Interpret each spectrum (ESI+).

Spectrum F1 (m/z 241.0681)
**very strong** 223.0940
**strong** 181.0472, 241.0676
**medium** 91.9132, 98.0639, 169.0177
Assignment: Best ion formula, uncertain: C9H14NaO6+. Observed at 138 s.

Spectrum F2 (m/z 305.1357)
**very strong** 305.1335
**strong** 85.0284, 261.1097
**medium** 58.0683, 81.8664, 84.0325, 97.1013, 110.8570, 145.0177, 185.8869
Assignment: By mass alone: 97.1013 C7H13+, 85.0284 C4H5O2+. Observed at 142 s.

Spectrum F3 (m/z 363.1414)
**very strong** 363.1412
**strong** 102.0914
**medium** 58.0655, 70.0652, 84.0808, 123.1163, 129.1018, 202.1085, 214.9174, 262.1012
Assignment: By mass alone: 129.1018 C6H13N2O+, 123.1163 C9H15+, 102.0914 C5H12NO+, 84.0808 C5H10N+, 70.0652 C4H8N+, 58.0655 C3H8N+. Often a marker: 84.0808 (lysine or pipecolate immonium), 70.0652 (proline immonium); isomers are possible. Observed at 146 s.

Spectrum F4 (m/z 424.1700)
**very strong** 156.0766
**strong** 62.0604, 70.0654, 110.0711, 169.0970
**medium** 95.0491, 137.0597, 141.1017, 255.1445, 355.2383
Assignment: By mass alone: 169.0970 C8H13N2O2+, 156.0766 C6H10N3O2+, 141.1017 C7H13N2O+, 137.0597 C8H9O2+, 110.0711 C5H8N3+, 95.0491 C6H7O+, 70.0654 C4H8N+, 62.0604 C2H8NO+. Often a marker: 110.0711 (histidine immonium), 70.0654 (proline immonium); isomers are possible. Tentative formulas, best first: C19H26N3O8+ (76% of fragment height). Observed at 147 s.

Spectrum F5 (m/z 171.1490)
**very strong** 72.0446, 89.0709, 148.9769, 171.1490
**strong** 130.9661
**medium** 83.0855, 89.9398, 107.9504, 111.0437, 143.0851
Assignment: Tentatively 3-Cyclohexyl-1,1-dimethylurea, CN(C)C(=O)NC1CCCCC1 (C9H18N2O, [M+H]+). Confidence 0.58. Observed at 148 s.
Peak formulas, by exact mass: 171.1490 C9H19N2O+ precursor; 89.0709 C3H9N2O+ loss of C6H10; 83.0855 C6H11+ loss of C3H8N2O; 72.0446 C3H6NO+ loss of C6H13N
Possible structures for C9H18N2O [M+H]+ (probability): 3-Cyclohexyl-1,1-dimethylurea, CN(C)C(=O)NC1CCCCC1 (58%); none of these (42%)

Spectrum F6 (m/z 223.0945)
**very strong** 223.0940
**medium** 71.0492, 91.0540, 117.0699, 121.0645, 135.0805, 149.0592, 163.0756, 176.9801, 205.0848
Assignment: Best ion formula, uncertain: C10H16NaO4+. Confidence 0.68. Observed at 156 s.
Peak formulas, by exact mass: 223.0940 C10H16NaO4+ precursor; 163.0756 C10H11O2+ loss of H5NaO2; 149.0592 C9H9O2+ loss of CH7NaO2; 135.0805 C9H11O+ loss of CH5NaO3; 121.0645 C8H9O+; 117.0699 C9H9+; 91.0540 C7H7+; 71.0492 C4H7O+

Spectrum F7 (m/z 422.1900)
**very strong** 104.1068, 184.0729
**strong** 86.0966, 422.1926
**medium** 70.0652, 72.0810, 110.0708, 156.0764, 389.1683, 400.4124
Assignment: By mass alone: 156.0764 C6H10N3O2+, 110.0708 C5H8N3+, 104.1068 C5H14NO+, 86.0966 C5H12N+, 72.0810 C4H10N+, 70.0652 C4H8N+. Often a marker: 104.1068 (choline); isomers are possible. Observed at 158 s.

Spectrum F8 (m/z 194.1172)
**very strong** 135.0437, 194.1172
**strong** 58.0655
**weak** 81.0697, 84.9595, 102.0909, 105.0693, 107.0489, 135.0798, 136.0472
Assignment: Tentatively (4-carboxyphenyl)methyl-trimethylazanium, C[N+](C)(C)Cc1ccc(C(=O)O)cc1 (C11H16NO2, [M]+). Confidence 0.57. Observed at 159 s.
Peak formulas, by exact mass: 194.1172 C11H16NO2+ precursor; 135.0437 C8H7O2+ loss of C3H9N; 107.0489 C7H7O+ loss of C4H9NO; 58.0655 C3H8N+
Possible structures for C11H16NO2 [M]+ (probability): (4-carboxyphenyl)methyl-trimethylazanium, C[N+](C)(C)Cc1ccc(C(=O)O)cc1 (57%); (3-carboxyphenyl)methyl-trimethylazanium, C[N+](C)(C)Cc1cccc(C(=O)O)c1 (6%); none of these (37%)

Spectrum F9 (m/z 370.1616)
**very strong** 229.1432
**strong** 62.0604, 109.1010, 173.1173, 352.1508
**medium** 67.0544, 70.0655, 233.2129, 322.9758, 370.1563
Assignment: Likely formula C14H28NO8P ([M+H]+, ion C14H29NO8P+). Class: Glycerophospholipids. Confidence 0.95. Observed at 159 s.
Peak formulas, by exact mass: 352.1508 C14H27NO7P+ loss of H2O; 229.1432 C12H21O4+; 173.1173 C9H17O3+; 109.1010 C8H13+; 70.0655 C4H8N+; 67.0544 C5H7+; 62.0604 C2H8NO+

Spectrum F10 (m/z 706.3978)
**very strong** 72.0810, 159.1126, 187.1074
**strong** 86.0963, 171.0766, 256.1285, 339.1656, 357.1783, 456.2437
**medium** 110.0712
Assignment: Best ion formula, uncertain: C30H56N7O12+. A better scan would help confirm this. Confidence 0.73. Observed at 159 s.
Peak formulas, by exact mass: 256.1285 C11H18N3O4+; 187.1074 C8H15N2O3+; 171.0766 C7H11N2O3+; 159.1126 C7H15N2O2+; 110.0712 C5H8N3+; 86.0963 C5H12N+; 72.0810 C4H10N+
Possible structures for C30H55N7O12 [M+H]+ (probability): CC(C)CC(NC(=O)C(NC(=O)C(CO)NC(=O)C(NC(=O)C(NC(=O)C(N)CO)C(C)C)C(C)O)C(C)C)C(=O)NC(C(=O)O)C(C)O (in silico) (11%); none of these (89%)

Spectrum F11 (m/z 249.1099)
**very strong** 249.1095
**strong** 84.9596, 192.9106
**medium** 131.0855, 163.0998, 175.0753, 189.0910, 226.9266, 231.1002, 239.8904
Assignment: Likely inorganic or metal-containing ion. A better scan would help confirm this. Confidence 0.78. Observed at 161 s.

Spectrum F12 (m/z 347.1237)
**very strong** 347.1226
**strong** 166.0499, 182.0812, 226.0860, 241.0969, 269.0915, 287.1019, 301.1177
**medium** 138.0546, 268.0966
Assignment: Likely formula C17H18N2O6 ([M+H]+, ion C17H19N2O6+). Confidence 0.81. Observed at 161 s.
Peak formulas, by exact mass: 347.1226 C17H19N2O6+ precursor; 301.1177 C16H17N2O4+ loss of CH2O2; 287.1019 C15H15N2O4+ loss of C2H4O2; 269.0915 C15H13N2O3+ loss of C2H6O3; 268.0966 C16H14NO3+ loss of CH5NO3; 241.0969 C14H13N2O2+; 226.0860 C14H12NO2+; 182.0812 C9H12NO3+; 166.0499 C8H8NO3+; 138.0546 C7H8NO2+

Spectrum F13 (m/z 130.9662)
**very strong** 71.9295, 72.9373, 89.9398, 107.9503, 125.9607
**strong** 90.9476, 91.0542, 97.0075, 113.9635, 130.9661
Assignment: Reads as iron adduct ion (FeC2H5NO2+). Confidence 0.97. Observed at 164 s.

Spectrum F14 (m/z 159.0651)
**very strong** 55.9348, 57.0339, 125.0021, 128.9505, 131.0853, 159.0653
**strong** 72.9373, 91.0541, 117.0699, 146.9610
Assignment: Best ion formula, uncertain: C7H11O4+. A better scan would help confirm this. Some main peaks are unassigned, so the spectrum may be mixed. Observed at 166 s.

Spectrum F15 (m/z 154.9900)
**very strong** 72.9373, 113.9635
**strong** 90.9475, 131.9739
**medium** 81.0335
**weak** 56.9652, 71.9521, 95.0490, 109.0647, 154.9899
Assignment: Likely inorganic or metal-containing ion. Confidence 0.80. Observed at 166 s.

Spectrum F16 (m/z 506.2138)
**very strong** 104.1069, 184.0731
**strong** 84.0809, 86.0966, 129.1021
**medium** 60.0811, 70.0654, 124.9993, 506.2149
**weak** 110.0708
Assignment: By mass alone: 129.1021 C6H13N2O+, 104.1069 C5H14NO+, 86.0966 C5H12N+, 84.0809 C5H10N+, 70.0654 C4H8N+, 60.0811 C3H10N+. Often a marker: 104.1069 (choline), 84.0809 (lysine or pipecolate immonium); isomers are possible. Tentative formulas, best first: C25H28N7O5+ (82% of fragment height). Observed at 168 s.

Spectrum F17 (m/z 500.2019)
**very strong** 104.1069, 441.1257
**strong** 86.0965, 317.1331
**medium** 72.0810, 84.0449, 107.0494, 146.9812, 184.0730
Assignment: By mass alone: 104.1069 C5H14NO+, 86.0965 C5H12N+, 72.0810 C4H10N+. Often a marker: 104.1069 (choline); isomers are possible. Observed at 169 s.

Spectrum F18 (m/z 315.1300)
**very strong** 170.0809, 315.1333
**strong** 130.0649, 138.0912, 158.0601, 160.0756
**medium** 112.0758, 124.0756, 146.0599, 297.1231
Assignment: By mass alone: 170.0809 C8H12NO3+, 138.0912 C8H12NO+, 130.0649 C9H8N+, 124.0756 C7H10NO+, 112.0758 C6H10NO+. Often a marker: 130.0649 (indole methylene); isomers are possible. Tentative formulas, best first: C10H24N2O7P+ (79% of fragment height). Observed at 170 s.

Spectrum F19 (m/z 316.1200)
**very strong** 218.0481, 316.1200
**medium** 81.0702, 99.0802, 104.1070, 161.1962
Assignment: Likely formula C17H18ClN3O ([M+H]+, ion C17H19ClN3O+). Confidence 0.70. Observed at 173 s.
Peak formulas, by exact mass: 316.1200 C17H19ClN3O+ precursor; 218.0481 C11H9ClN3+ loss of C6H10O; 104.1070 C5H14NO+; 99.0802 C6H11O+; 81.0702 C6H9+
Possible structures for C17H18ClN3O [M+H]+ (probability): CC#Cc1ccc2c(Cl)nnc(NC3CCCC(O)C3)c2c1 (22%); none of these (78%)

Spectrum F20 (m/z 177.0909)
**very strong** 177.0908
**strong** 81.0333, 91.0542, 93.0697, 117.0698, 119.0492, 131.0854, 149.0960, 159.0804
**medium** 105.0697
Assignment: Likely formula C11H12O2 ([M+H]+, ion C11H13O2+). Confidence 0.81. Observed at 173 s.
Peak formulas, by exact mass: 177.0908 C11H13O2+ precursor; 159.0804 C11H11O+ loss of H2O; 149.0960 C10H13O+ loss of CO; 131.0854 C10H11+ loss of CH2O2; 119.0492 C8H7O+ loss of C3H6O; 117.0698 C9H9+ loss of C2H4O2; 105.0697 C8H9+ loss of C3H4O2; 93.0697 C7H9+ loss of C4H4O2; 91.0542 C7H7+ loss of C4H6O2; 81.0333 C5H5O+ loss of C6H8O

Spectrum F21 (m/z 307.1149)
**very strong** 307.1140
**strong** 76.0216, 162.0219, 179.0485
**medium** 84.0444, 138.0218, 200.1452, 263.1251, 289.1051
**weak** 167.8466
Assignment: Best ion formula, uncertain: C14H20NaO6+. A better scan would help confirm this. Observed at 173 s.

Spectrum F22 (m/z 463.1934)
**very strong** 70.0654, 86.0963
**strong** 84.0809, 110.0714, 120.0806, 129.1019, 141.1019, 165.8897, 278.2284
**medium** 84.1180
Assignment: By mass alone: 141.1019 C7H13N2O+, 129.1019 C6H13N2O+, 120.0806 C8H10N+, 110.0714 C5H8N3+, 86.0963 C5H12N+, 84.0809 C5H10N+, 70.0654 C4H8N+. Often a marker: 120.0806 (phenylalanine immonium), 110.0714 (histidine immonium), 86.0963 (leucine or isoleucine immonium); isomers are possible. Observed at 173 s.

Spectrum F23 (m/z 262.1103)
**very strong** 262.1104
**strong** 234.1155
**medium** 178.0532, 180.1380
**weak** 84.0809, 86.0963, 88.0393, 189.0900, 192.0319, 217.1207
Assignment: Losses from the precursor: CO to 234.1155. Tentative formulas, best first: C11H20NO4S+ (73% of fragment height). Under C11H20NO4S+: fragments: 234.1155 C10H20NO3S+, 192.0319 C6H10NO4S+, 180.1380 C11H18NO+, 178.0532 C6H12NO3S+, 88.0393 C3H6NO2+, 86.0963 C5H12N+, 84.0809 C5H10N+. Observed at 175 s.

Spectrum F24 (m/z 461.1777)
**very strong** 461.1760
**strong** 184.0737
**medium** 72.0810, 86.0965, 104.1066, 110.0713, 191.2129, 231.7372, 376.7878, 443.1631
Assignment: By mass alone: 110.0713 C5H8N3+, 104.1066 C5H14NO+, 86.0965 C5H12N+, 72.0810 C4H10N+. Often a marker: 110.0713 (histidine immonium), 104.1066 (choline); isomers are possible. Observed at 175 s.

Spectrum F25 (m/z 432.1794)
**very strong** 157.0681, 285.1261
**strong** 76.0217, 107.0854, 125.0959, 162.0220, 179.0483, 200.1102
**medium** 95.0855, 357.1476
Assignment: Likely formula C18H29N3O7S ([M+H]+, ion C18H30N3O7S+). Class: Carboxylic acids and derivatives. Confidence 0.88. Observed at 176 s.
Peak formulas, by exact mass: 357.1476 C16H25N2O5S+ loss of C2H5NO2; 285.1261 C13H21N2O3S+; 200.1102 C10H18NOS+; 162.0220 C5H8NO3S+; 157.0681 C8H13OS+; 125.0959 C8H13O+; 107.0854 C8H11+; 95.0855 C7H11+; 76.0217 C2H6NS+

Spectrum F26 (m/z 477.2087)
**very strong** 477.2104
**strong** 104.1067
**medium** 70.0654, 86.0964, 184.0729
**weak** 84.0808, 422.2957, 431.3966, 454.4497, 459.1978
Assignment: Losses from the precursor: H2O to 459.1978. By mass alone: 104.1067 C5H14NO+, 86.0964 C5H12N+, 84.0808 C5H10N+, 70.0654 C4H8N+. Often a marker: 104.1067 (choline), 84.0808 (lysine or pipecolate immonium), 70.0654 (proline immonium); isomers are possible. Observed at 176 s.

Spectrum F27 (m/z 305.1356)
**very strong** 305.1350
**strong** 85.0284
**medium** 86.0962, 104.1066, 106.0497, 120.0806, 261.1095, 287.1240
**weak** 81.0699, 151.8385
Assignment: By mass alone: 120.0806 C8H10N+, 106.0497 C3H8NO3+, 104.1066 C5H14NO+, 86.0962 C5H12N+, 85.0284 C4H5O2+, 81.0699 C6H9+. Often a marker: 120.0806 (phenylalanine immonium), 104.1066 (choline), 86.0962 (leucine or isoleucine immonium); isomers are possible. Observed at 177 s.

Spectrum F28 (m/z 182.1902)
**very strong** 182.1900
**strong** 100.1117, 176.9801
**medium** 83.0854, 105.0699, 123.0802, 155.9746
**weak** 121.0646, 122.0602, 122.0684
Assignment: Ion formula C12H24N+; adduct and structure open. Observed at 177 s.

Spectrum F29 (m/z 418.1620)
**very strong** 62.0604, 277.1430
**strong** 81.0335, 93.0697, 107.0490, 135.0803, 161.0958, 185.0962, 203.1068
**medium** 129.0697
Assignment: Best ion formula, uncertain: C17H28N3O7S+. This ion alone may not settle the call. Confidence 0.56. Observed at 177 s.
Peak formulas, by exact mass: 277.1430 C16H21O4+; 203.1068 C13H15O2+; 185.0962 C13H13O+; 161.0958 C11H13O+; 135.0803 C9H11O+; 129.0697 C10H9+; 107.0490 C7H7O+; 93.0697 C7H9+; 81.0335 C5H5O+; 62.0604 C2H8NO+

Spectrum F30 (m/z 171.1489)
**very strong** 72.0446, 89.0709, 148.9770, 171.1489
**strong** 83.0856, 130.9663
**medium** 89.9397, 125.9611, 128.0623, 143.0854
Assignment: Tentatively 3-Cyclohexyl-1,1-dimethylurea, CN(C)C(=O)NC1CCCCC1 (C9H18N2O, [M+H]+). Confidence 0.59. Observed at 179 s.
Peak formulas, by exact mass: 171.1489 C9H19N2O+ precursor; 89.0709 C3H9N2O+ loss of C6H10; 83.0856 C6H11+ loss of C3H8N2O; 72.0446 C3H6NO+ loss of C6H13N
Possible structures for C9H18N2O [M+H]+ (probability): 3-Cyclohexyl-1,1-dimethylurea, CN(C)C(=O)NC1CCCCC1 (59%); none of these (41%)

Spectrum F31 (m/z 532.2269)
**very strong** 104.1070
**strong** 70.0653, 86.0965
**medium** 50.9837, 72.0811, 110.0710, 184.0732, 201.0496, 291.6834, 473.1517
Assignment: By mass alone: 110.0710 C5H8N3+, 104.1070 C5H14NO+, 86.0965 C5H12N+, 72.0811 C4H10N+, 70.0653 C4H8N+. Often a marker: 104.1070 (choline), 70.0653 (proline immonium); isomers are possible. Observed at 180 s.

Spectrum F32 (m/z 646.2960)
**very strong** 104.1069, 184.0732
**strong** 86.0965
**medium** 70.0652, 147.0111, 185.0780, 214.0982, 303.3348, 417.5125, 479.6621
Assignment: By mass alone: 104.1069 C5H14NO+, 86.0965 C5H12N+, 70.0652 C4H8N+. Often a marker: 104.1069 (choline); isomers are possible. Observed at 180 s.

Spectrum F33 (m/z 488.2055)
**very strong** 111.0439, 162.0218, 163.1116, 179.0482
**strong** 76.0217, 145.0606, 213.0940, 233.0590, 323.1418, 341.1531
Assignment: Best ion formula, uncertain: C21H34N3O8S+. Confidence 0.58. Observed at 183 s.
Peak formulas, by exact mass: 341.1531 C16H25N2O4S+; 323.1418 C16H23N2O3S+; 213.0940 C11H17O2S+; 163.1116 C11H15O+; 162.0218 C5H8NO3S+; 145.0606 C5H9N2O3+; 111.0439 C6H7O2+; 76.0217 C2H6NS+

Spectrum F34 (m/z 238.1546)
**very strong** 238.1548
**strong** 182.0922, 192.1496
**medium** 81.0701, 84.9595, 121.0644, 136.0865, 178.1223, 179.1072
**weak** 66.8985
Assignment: Likely formula C12H19N3O2 ([M+H]+, ion C12H20N3O2+). Confidence 0.82. Observed at 183 s.
Peak formulas, by exact mass: 238.1548 C12H20N3O2+ precursor; 192.1496 C11H18N3+ loss of CH2O2; 182.0922 C8H12N3O2+ loss of C4H8; 179.1072 C11H15O2+ loss of CH5N3; 178.1223 C11H16NO+ loss of CH4N2O; 136.0865 C7H10N3+; 121.0644 C8H9O+; 81.0701 C6H9+
Possible structures for C12H19N3O2 [M+H]+ (probability): Cc1cc(C)nc(N(CC(=O)O)CC(C)C)n1 (17%); Cc1ncc(N(CC(=O)O)CC(C)C)nc1C (3%); none of these (80%)

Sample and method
Sample origin: Mus musculus
Acquired on: Q Exactive
Preparation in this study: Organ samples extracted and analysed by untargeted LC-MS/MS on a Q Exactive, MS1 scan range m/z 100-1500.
This injection: material: heart; sex: female
Data set: ABX 3D Mouse Plates 22-28
